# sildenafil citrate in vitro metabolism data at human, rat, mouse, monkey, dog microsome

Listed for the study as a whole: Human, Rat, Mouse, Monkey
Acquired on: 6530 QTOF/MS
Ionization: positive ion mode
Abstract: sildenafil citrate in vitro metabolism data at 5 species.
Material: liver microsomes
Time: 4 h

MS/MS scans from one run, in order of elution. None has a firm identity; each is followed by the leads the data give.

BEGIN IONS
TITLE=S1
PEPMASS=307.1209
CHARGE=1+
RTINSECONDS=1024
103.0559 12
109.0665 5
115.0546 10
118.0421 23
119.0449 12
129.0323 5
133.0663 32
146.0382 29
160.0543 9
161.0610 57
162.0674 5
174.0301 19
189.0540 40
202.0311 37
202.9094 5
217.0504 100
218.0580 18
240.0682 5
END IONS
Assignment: Precursor loses C6H10O4 to 161.0610. By mass alone: 115.0546 C9H7+.

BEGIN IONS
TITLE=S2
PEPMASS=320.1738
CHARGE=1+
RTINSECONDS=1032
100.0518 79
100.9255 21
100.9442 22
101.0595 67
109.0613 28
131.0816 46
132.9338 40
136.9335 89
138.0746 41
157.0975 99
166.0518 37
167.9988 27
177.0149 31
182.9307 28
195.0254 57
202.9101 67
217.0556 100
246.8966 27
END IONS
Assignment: By mass alone: 157.0975 C7H13N2O2+, 131.0816 C5H11N2O2+.

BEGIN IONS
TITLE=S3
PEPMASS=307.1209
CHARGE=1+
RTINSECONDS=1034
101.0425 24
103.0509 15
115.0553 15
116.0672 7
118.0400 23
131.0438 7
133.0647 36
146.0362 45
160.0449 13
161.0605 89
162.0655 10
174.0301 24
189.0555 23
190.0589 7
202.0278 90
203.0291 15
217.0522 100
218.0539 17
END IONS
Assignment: Tentative formulas, best first: C17H15N4O2+ 0.10. By mass alone: 118.0400 C6H4N3+, 103.0509 C3H7N2O2+.

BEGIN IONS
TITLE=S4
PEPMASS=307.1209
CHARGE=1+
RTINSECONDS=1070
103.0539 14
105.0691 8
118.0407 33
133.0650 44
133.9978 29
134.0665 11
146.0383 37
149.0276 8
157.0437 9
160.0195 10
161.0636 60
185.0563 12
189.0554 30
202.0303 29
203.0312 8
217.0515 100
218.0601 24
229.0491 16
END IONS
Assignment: By mass alone: 133.0650 C9H9O+, 118.0407 C6H4N3+.

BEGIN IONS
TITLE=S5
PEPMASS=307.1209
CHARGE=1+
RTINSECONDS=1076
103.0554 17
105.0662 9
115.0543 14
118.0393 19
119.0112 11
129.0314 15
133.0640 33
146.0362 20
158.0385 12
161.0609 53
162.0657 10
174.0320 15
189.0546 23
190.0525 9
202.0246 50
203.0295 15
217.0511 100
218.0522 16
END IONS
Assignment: By mass alone: 115.0543 C9H7+, 105.0662 C3H9N2O2+.

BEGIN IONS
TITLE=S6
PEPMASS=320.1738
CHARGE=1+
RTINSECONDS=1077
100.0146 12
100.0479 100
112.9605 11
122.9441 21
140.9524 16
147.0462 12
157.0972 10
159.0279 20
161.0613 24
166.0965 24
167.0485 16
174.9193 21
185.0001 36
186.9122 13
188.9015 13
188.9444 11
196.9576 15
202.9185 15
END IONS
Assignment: Not annotated.

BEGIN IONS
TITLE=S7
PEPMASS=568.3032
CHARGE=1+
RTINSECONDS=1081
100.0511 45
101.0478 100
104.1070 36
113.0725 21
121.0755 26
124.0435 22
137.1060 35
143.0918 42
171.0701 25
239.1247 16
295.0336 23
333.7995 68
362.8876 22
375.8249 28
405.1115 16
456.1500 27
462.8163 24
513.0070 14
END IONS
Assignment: By mass alone: 104.1070 C5H14NO+, 100.0511 C3H6N3O+. Often a marker: 104.1070 (choline); isomers are possible.

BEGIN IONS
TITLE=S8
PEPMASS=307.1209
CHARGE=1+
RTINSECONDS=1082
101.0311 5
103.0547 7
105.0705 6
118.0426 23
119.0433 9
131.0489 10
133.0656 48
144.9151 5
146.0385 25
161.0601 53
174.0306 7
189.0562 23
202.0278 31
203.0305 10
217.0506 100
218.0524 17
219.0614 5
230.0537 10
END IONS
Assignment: By mass alone: 105.0705 C8H9+, 103.0547 C8H7+.
